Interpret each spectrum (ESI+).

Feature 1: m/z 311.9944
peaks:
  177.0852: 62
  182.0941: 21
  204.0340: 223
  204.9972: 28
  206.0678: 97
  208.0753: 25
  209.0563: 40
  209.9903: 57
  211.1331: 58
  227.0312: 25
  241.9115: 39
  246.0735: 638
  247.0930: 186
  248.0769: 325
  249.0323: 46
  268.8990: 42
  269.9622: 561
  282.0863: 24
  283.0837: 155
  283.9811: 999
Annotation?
Likely inorganic or metal-containing ion. A better scan would help confirm this. Estimated probability 0.78. Elutes at 56.0 min. Energy setting: 35.

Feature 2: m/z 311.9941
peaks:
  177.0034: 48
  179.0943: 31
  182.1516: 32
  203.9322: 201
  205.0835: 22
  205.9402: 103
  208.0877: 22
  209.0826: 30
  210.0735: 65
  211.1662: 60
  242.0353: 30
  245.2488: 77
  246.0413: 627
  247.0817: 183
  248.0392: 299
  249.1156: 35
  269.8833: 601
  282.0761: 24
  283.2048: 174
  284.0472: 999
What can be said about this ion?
Likely inorganic or metal-containing ion. A better scan would help confirm this. Estimated probability 0.78. Elutes at 56.0 min. Energy setting: 35.

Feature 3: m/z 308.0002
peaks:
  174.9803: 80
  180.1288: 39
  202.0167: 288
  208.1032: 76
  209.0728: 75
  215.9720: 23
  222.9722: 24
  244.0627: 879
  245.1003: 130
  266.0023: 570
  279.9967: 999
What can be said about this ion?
Likely inorganic or metal-containing ion. A better scan would help confirm this. Estimated probability 0.78. Elutes at 56.0 min. Energy setting: 35.

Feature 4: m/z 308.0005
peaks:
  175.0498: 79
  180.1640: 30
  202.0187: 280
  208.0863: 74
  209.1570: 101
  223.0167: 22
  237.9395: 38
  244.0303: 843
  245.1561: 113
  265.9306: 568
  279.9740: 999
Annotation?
Likely inorganic or metal-containing ion. A better scan would help confirm this. Estimated probability 0.78. Elutes at 56.0 min. Energy setting: 35.

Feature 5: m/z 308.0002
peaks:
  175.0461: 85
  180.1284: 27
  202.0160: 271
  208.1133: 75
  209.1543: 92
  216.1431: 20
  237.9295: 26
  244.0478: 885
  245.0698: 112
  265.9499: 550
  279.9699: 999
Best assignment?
Likely inorganic or metal-containing ion. A better scan would help confirm this. Estimated probability 0.78. Elutes at 56.0 min. Energy setting: 35.

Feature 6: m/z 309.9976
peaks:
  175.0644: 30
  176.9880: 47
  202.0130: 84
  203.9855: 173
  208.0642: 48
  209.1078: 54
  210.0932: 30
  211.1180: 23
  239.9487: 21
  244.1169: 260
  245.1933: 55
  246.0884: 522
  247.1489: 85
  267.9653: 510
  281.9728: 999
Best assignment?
Likely inorganic or metal-containing ion. A better scan would help confirm this. Estimated probability 0.78. Elutes at 55.9 min. Energy setting: 35.

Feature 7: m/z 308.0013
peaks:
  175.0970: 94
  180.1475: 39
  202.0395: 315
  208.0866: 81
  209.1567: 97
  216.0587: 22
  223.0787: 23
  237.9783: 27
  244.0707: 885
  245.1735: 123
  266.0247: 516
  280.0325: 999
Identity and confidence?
Likely inorganic or metal-containing ion. A better scan would help confirm this. Estimated probability 0.78. Elutes at 56.1 min. Energy setting: 35.

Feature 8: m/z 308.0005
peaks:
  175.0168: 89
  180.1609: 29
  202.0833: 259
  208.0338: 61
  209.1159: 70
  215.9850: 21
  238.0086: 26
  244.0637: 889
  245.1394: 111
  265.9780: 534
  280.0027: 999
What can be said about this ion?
Likely inorganic or metal-containing ion. A better scan would help confirm this. Estimated probability 0.78. Elutes at 55.9 min. Energy setting: 35.

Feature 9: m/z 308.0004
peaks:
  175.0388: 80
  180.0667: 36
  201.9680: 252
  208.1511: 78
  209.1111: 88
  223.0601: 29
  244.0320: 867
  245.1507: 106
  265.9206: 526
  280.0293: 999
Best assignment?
Likely inorganic or metal-containing ion. A better scan would help confirm this. Estimated probability 0.78. Elutes at 55.9 min. Energy setting: 35.

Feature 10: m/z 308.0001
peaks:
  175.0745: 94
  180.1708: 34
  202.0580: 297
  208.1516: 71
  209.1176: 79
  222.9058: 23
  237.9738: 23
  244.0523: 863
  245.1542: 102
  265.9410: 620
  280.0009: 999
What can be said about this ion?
Likely inorganic or metal-containing ion. A better scan would help confirm this. Estimated probability 0.78. Elutes at 55.9 min. Energy setting: 35.

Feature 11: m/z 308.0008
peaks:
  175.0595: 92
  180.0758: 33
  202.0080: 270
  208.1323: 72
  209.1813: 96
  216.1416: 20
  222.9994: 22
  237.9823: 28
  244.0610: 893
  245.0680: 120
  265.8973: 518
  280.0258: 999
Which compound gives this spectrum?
Likely inorganic or metal-containing ion. A better scan would help confirm this. Estimated probability 0.78. Elutes at 55.9 min. Energy setting: 35.

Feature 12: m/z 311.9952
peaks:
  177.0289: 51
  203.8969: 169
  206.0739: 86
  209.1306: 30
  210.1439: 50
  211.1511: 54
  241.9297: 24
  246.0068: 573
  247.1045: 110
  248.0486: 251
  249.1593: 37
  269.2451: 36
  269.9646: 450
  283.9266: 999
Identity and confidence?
Likely inorganic or metal-containing ion. A better scan would help confirm this. Estimated probability 0.78. Elutes at 56.1 min. Energy setting: 35.

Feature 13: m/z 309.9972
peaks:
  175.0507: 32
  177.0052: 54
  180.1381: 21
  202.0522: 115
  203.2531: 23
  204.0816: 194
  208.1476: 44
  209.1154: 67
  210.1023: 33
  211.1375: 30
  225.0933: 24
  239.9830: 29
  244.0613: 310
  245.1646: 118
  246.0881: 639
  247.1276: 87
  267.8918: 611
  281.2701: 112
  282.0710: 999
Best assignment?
Likely inorganic or metal-containing ion. A better scan would help confirm this. Estimated probability 0.78. Elutes at 56.0 min. Energy setting: 35.

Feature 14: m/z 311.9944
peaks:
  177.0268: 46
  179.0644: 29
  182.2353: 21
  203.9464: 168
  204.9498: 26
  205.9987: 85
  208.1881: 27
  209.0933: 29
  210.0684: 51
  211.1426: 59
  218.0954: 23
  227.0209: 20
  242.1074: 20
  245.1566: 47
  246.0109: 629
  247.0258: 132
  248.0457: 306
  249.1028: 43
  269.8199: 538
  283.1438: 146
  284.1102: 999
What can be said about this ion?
Likely inorganic or metal-containing ion. A better scan would help confirm this. Estimated probability 0.78. Elutes at 56.0 min. Energy setting: 35.

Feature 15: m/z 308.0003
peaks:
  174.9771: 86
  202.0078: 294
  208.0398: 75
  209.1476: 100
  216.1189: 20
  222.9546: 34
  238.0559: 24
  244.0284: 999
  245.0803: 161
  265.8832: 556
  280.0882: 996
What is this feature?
Likely inorganic or metal-containing ion. A better scan would help confirm this. Estimated probability 0.78. Elutes at 56.0 min. Energy setting: 35.

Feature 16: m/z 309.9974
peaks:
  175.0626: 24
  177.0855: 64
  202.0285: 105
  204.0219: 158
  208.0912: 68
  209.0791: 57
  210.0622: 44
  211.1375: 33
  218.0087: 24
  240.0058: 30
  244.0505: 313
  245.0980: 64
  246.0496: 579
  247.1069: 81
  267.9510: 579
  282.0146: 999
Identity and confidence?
Likely inorganic or metal-containing ion. A better scan would help confirm this. Estimated probability 0.78. Elutes at 55.9 min. Energy setting: 35.

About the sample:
Source given for the study: Brassica oleracea var. capitata
Mass spectrometer: LTQ-FT (Thermo Fisher Scientific)
This injection: tissue: leaf; organism: Brassica oleracea var. capitata; cultivar: Hatukoi
Dataset: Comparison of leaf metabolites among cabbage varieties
